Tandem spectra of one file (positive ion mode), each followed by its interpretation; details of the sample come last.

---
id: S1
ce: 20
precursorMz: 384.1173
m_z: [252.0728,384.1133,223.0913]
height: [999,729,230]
annotation: ["C9H10N5O4+","C14H18N5O8+ precursor",null]
ID: [M+H]+ of C14H17N5O8; a weak lead is S-N6-succinyladenosine, O=C(O)CC(Nc1ncnc2c1ncn2C1OC(CO)C(O)C1O)C(=O)O or something close to it. This scan alone may not settle the call. It comes off at 636 s.
Candidates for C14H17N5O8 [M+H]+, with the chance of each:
  S-N6-succinyladenosine, O=C(O)CC(Nc1ncnc2c1ncn2C1OC(CO)C(O)C1O)C(=O)O, p=0.14
  something else, p=0.86

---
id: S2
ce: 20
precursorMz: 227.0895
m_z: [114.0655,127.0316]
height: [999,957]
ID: Likely formula C9H16O5 ([M+Na]+, ion C9H16NaO5+). Another ion of the same compound would help confirm this. It comes off at 583 s.

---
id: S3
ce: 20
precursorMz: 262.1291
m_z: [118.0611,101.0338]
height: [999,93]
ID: Tentative composition C11H20NO6+. Another ion of the same compound would help confirm this. It comes off at 613 s.

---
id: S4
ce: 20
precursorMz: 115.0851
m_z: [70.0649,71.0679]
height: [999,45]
annotation: ["C4H8N+ (CH3NO lost)",null]
ID: [M+H-H2O]+ of C5H12N2O2; best candidate, uncertain: Ornithine, NCCCC(N)C(=O)O. Class: Carboxylic acids and derivatives. Another ion of the same compound would help confirm this. It comes off at 998 s.

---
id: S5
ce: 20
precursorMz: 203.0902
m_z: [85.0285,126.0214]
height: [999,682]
annotation: ["C4H5O2+",null]
ID: Tentative composition C9H15O5+. Another ion of the same compound would help confirm this. It comes off at 624 s.

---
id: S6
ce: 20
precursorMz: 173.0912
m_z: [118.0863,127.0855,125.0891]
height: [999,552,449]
annotation: ["C5H12NO2+ (C2HNO lost)","C6H11N2O+ (CH2O2 lost)",null]
ID: Tentative composition C7H13N2O3+. It comes off at 603 s.

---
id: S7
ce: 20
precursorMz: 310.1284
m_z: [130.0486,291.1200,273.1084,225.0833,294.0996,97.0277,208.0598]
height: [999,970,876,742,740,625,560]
annotation: ["C5H8NO3+",null,null,null,"C14H16NO6+ (CH4 lost)","C5H5O2+","C10H10NO4+"]
ID: Tentative composition C15H20NO6+. Another ion of the same compound would help confirm this. It comes off at 671 s.

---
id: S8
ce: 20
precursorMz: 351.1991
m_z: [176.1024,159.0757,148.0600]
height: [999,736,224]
annotation: ["C6H14N3O3+","C6H11N2O3+",null]
ID: [2M+H]+ of C6H13N3O3; best candidate, uncertain: Citrulline, NC(=O)NCCCC(N)C(=O)O. Another ion of the same compound would help confirm this. It comes off at 634 s.

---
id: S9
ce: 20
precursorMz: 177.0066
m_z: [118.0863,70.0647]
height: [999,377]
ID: Tentative composition C6H6KN2O2+. Another ion of the same compound would help confirm this. Some main peaks are unassigned, so the spectrum may be mixed. It comes off at 667 s.

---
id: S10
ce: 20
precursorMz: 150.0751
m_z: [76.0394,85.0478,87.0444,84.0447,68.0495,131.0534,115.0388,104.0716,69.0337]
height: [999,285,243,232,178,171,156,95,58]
annotation: ["C2H6NO2+ (C3H6O2 lost)",null,"C4H7O2+ (CH5NO2 lost)","C4H6NO+ (CH6O3 lost)","C4H6N+ (CH6O4 lost)",null,"C5H7O3+ (H2O + NH3 lost)","C4H10NO2+ (CH2O2 lost)","C4H5O+ (CH7NO3 lost)"]
ID: Likely formula C5H11NO4 ([M+H]+, ion C5H12NO4+). It comes off at 624 s.
Candidates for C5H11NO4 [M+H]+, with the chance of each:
  2-[[(2R)-1,1-dihydroxypropan-2-yl]amino]acetic acid, CC(NCC(=O)O)C(O)O, p=0.41
  1,3-dihydroxypropan-2-yl 2-aminoacetate, NCC(=O)OC(CO)CO, p=0.08
  2-amino-4,4-dihydroxy-3-methylbutanoic acid, CC(C(O)O)C(N)C(=O)O, p=0.04
  something else, p=0.47

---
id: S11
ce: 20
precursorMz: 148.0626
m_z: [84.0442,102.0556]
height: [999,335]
annotation: ["C4H6NO+ (CH2O2 + H2O lost)","C4H8NO2+ (CH2O2 lost)"]
ID: [M+H]+ of C5H9NO4, probably glutamic acid, NC(CCC(=O)O)C(=O)O. Class: Carboxylic acids and derivatives. It comes off at 672 s.
Candidates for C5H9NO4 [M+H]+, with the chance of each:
  glutamic acid, NC(CCC(=O)O)C(=O)O, p=0.87
  something else, p=0.13

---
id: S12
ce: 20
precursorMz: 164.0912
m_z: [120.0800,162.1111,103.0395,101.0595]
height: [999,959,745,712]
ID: Tentative composition C6H14NO4+. Some main peaks are unassigned, so the spectrum may be mixed. It comes off at 628 s.

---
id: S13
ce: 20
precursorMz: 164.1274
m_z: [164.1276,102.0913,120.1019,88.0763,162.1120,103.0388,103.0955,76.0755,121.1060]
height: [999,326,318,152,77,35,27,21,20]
annotation: ["C7H18NO3+ precursor","C5H12NO+ (C2H6O2 lost)","C5H14NO2+ (C2H4O lost)","C4H10NO+ (C3H8O2 lost)",null,null,null,"C3H10NO+ (C4H8O2 lost)",null]
ID: [M]+ of C7H18NO3; best candidate, uncertain: tris(2-hydroxyethyl)-methylazanium, C[N+](CCO)(CCO)CCO. It comes off at 609 s.
Candidates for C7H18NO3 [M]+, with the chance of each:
  tris(2-hydroxyethyl)-methylazanium, C[N+](CCO)(CCO)CCO, p=0.69
  something else, p=0.31

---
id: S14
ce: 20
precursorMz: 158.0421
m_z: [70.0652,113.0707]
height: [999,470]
annotation: ["C4H8N+ (C2O4 lost)",null]
ID: Ion formula C6H8NO4+; adduct and structure open. It comes off at 644 s.

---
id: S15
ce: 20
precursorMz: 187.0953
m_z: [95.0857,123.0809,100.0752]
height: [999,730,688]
annotation: ["C7H11+ (C2H4O4 lost)","C8H11O+ (CH2O2 + H2O lost)",null]
ID: Likely formula C9H14O4 ([M+H]+, ion C9H15O4+). This scan alone may not settle the call. It comes off at 588 s.

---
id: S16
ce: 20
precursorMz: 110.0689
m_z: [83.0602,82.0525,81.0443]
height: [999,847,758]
annotation: ["C4H7N2+ (HCN lost)",null,"C4H5N2+ (CH3N lost)"]
ID: Likely formula C5H7N3 ([M+H]+, ion C5H8N3+). It comes off at 822 s.

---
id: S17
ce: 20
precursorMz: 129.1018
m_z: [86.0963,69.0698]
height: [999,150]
annotation: ["C5H12N+ (HNCO lost)","C5H9+ (CH4N2O lost)"]
ID: Tentative composition C6H13N2O+. This spectrum alone may not be enough to confirm it. It comes off at 567 s.

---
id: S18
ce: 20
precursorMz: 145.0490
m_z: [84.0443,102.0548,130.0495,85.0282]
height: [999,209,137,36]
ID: Tentative composition C6H9O4+. This spectrum alone may not be enough to confirm it. Some main peaks are unassigned, so the spectrum may be mixed. It comes off at 641 s.

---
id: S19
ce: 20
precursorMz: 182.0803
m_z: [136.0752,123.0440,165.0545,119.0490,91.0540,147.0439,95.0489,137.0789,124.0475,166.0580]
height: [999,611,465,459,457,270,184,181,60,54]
annotation: ["C8H10NO+ tyrosine immonium","C7H7O2+ (C2H5NO lost)","C9H9O3+ (NH3 lost)","C8H7O+ (CH5NO2 lost)","C7H7+ benzyl/tropylium","C9H7O2+ (H2O + NH3 lost)","C6H7O+ (*c1ccc(O)cc1)",null,null,null]
ID: [M+H]+ of C9H11NO3, probably Tyrosine, NC(Cc1ccc(O)cc1)C(=O)O. It comes off at 570 s.
Candidates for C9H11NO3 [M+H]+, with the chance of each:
  Tyrosine, NC(Cc1ccc(O)cc1)C(=O)O, p=0.89
  something else, p=0.11

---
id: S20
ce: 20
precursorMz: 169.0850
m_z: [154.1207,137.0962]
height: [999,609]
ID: Ion formula C9H13O3+; adduct and structure open. Another ion of the same compound would help confirm this. Some main peaks are unassigned, so the spectrum may be mixed. It comes off at 581 s.

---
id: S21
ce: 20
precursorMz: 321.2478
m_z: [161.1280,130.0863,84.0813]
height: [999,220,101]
annotation: ["C7H17N2O2+","C6H12NO2+","C5H10N+"]
ID: [2M+H]+ of C7H16N2O2; best candidate, uncertain: N-Methyllysine, CNCCCCC(N)C(=O)O. Another ion of the same compound would help confirm this. It comes off at 920 s.

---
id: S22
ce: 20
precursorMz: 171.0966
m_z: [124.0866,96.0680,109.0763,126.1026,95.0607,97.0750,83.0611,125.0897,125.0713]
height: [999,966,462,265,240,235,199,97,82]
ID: [M+H]+ of C7H11N3O2; best candidate, uncertain: 3-methylhistidine, Cn1cncc1CC(N)C(=O)O. What was isolated is the M+1 isotope of that ion. It comes off at 755 s.

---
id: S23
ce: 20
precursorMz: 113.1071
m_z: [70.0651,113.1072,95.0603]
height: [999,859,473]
annotation: ["C4H8N+ (C2H5N lost)","C6H13N2+ precursor",null]
ID: Ion formula C6H13N2+; adduct and structure open. It comes off at 595 s.

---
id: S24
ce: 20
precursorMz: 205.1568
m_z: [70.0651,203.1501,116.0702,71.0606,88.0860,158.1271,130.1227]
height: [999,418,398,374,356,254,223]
annotation: ["C4H8N+",null,"C5H10NO2+ (C4H11NO lost)","C3H7N2+",null,null,"C7H16NO+ (C2H5NO2 lost)"]
ID: Tentative composition C9H21N2O3+. It comes off at 884 s.

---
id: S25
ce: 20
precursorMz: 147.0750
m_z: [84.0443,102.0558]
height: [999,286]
annotation: ["C4H6NO+ (CH5NO2 lost)","C4H8NO2+ (CH3NO lost)"]
ID: [M+H]+ of C5H10N2O3, probably Glutamine, NC(=O)CCC(N)C(=O)O. This scan alone may not settle the call. It comes off at 681 s.
Candidates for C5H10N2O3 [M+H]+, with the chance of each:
  Glutamine, NC(=O)CCC(N)C(=O)O, p=0.83
  something else, p=0.17

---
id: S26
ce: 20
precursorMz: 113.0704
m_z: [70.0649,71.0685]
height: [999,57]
annotation: ["C4H8N+ (HNCO lost)",null]
ID: Ion formula C5H9N2O+; adduct and structure open. May be an in-source fragment. It comes off at 629 s.

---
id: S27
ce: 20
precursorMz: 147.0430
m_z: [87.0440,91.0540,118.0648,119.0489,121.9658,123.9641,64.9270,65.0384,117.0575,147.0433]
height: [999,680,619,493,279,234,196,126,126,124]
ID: Ion formula C9H7O2+; adduct and structure open. May be an in-source fragment. It comes off at 572 s.

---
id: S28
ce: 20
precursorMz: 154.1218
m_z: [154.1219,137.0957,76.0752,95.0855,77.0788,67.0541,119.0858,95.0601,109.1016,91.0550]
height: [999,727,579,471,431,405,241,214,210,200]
annotation: ["C9H16NO+ precursor","C9H13O+ (NH3 lost)","C3H10NO+ (C6H6 lost)","C7H11+ (C2H5NO lost)",null,"C5H7+ (C4H9NO lost)","C9H11+ (H2O + NH3 lost)",null,"C8H13+ (CH3NO lost)","C7H7+ (C2H9NO lost)"]
ID: [M+H-H2O]+ of C9H17NO2, probably gabapentin, NCC1(CC(=O)O)CCCCC1. It comes off at 573 s.
Candidates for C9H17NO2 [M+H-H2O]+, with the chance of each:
  gabapentin, NCC1(CC(=O)O)CCCCC1, p=0.76
  something else, p=0.24

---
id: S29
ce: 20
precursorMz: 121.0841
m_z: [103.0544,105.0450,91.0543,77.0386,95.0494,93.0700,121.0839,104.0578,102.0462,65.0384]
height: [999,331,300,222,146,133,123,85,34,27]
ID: Tentative composition C8H10N+. What was isolated is the M+1 isotope of that ion. It comes off at 541 s.

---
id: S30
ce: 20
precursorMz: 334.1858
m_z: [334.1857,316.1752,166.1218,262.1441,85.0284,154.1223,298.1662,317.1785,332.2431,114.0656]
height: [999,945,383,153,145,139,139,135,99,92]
annotation: ["C15H28NO7+ precursor","C15H26NO6+ (H2O lost)","C10H16NO+","C15H20NO3+ (H8O4 lost)","C4H5O2+","C9H16NO+","C15H24NO5+ (2 H2O lost)",null,null,null]
ID: Likely formula C15H27NO7 ([M+H]+, ion C15H28NO7+). It comes off at 572 s.

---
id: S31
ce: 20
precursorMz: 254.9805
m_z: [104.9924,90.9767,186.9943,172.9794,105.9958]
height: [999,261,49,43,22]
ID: Likely salt cluster ion: C5H7O6Na4+. It comes off at 1048 s.

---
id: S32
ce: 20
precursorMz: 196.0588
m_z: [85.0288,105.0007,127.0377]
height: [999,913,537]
annotation: ["C4H5O2+",null,"C6H7O3+ (C3H3NO lost)"]
ID: Ion formula C9H10NO4+; adduct and structure open. This scan alone may not settle the call. It comes off at 639 s.

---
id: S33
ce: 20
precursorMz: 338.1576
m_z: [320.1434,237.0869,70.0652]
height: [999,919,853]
annotation: ["C12H22N3O7+ (H2O lost)","C11H13N2O4+","C4H8N+"]
ID: Likely formula C12H23N3O8 ([M+H]+, ion C12H24N3O8+). This scan alone may not settle the call. It comes off at 673 s.
Candidates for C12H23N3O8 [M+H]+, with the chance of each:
  NC(=O)NCCCC(NCC(=O)C(O)C(O)C(O)CO)C(=O)O (in silico), p=0.11
  NC(=O)NCCCC(NCC1(O)OC(CO)C(O)C1O)C(=O)O (in silico), p=0.03
  something else, p=0.86

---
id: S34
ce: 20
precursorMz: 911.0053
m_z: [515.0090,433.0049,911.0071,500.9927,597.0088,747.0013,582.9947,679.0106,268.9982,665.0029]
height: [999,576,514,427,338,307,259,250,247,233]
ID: Likely salt cluster ion: C20H31O22ClNa11+. It comes off at 1055 s.

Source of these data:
Species: Homo sapiens
Instrument: Bruker Impact II QqTOF
Material: serum
Clinical group: decompensated NAFLD-related cirrhosis
Method: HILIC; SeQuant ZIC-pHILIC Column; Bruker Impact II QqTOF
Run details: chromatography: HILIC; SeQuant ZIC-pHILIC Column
Data set: Cirrhosis-related metabolomics study
Repository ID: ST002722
